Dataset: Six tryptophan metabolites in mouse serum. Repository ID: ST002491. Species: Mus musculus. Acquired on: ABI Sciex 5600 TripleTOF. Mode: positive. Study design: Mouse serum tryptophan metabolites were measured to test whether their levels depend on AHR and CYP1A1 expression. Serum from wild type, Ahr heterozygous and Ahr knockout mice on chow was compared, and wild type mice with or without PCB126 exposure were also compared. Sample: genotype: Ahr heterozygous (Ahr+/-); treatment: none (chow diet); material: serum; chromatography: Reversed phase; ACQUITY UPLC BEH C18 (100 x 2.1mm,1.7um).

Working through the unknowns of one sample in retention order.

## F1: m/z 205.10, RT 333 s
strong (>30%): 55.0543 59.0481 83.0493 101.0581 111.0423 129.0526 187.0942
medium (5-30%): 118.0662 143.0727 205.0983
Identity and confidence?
Reads as inorganic or metal-containing ion. A better scan would help confirm this. Estimated probability 0.78.

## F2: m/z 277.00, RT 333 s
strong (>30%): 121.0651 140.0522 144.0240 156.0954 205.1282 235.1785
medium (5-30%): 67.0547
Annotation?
Reads as inorganic or metal-containing ion. A better scan would help confirm this. Estimated probability 0.78.

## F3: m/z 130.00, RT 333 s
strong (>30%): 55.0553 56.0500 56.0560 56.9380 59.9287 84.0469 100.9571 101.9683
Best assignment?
Reads as inorganic or metal-containing ion. A better scan would help confirm this. Estimated probability 0.78.

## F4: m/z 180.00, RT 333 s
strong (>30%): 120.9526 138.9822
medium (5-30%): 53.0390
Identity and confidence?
Reads as inorganic or metal-containing ion. A better scan would help confirm this. Estimated probability 0.78.

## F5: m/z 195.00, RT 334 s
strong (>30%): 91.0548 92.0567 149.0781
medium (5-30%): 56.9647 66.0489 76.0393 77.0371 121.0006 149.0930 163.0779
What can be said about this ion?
No confident formula. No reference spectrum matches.

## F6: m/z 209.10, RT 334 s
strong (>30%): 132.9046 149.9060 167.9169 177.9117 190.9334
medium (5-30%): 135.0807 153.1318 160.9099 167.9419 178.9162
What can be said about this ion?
Reads as inorganic or metal-containing ion. Estimated probability 0.80.

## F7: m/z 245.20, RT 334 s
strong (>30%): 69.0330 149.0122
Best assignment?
Reads as inorganic or metal-containing ion. A better scan would help confirm this. Estimated probability 0.78.

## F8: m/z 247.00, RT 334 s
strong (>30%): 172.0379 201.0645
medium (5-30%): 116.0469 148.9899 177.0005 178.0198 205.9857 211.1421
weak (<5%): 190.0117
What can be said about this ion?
Reads as inorganic or metal-containing ion. A better scan would help confirm this. Estimated probability 0.78.

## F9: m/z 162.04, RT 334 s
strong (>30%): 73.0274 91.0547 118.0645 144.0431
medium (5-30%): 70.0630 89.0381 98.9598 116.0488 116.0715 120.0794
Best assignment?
Low-mass fragments fit 89.0381 C7H5+. No confident formula. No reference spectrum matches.

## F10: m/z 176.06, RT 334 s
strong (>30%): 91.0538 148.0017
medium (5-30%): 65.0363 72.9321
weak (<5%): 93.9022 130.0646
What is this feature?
Reads as inorganic or metal-containing ion. A better scan would help confirm this. Estimated probability 0.78.

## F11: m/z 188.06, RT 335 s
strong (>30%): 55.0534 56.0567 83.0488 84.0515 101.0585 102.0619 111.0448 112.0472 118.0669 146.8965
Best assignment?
Reads as inorganic or metal-containing ion. A better scan would help confirm this. Estimated probability 0.78.

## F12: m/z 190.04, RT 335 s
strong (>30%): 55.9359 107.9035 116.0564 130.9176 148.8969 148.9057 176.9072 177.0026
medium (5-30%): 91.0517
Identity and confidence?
Reads as inorganic or metal-containing ion. A better scan would help confirm this. Estimated probability 0.78.

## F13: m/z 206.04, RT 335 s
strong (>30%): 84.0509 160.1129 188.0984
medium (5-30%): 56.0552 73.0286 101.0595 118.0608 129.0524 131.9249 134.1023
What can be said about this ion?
No confident formula. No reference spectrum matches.

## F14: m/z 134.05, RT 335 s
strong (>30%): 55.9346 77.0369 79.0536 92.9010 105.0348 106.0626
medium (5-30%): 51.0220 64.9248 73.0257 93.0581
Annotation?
Reads as inorganic or metal-containing ion. A better scan would help confirm this. Estimated probability 0.78.

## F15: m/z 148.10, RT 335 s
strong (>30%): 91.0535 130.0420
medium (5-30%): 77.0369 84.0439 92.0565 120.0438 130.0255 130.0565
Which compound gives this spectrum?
Reads as inorganic or metal-containing ion. A better scan would help confirm this. Estimated probability 0.78.
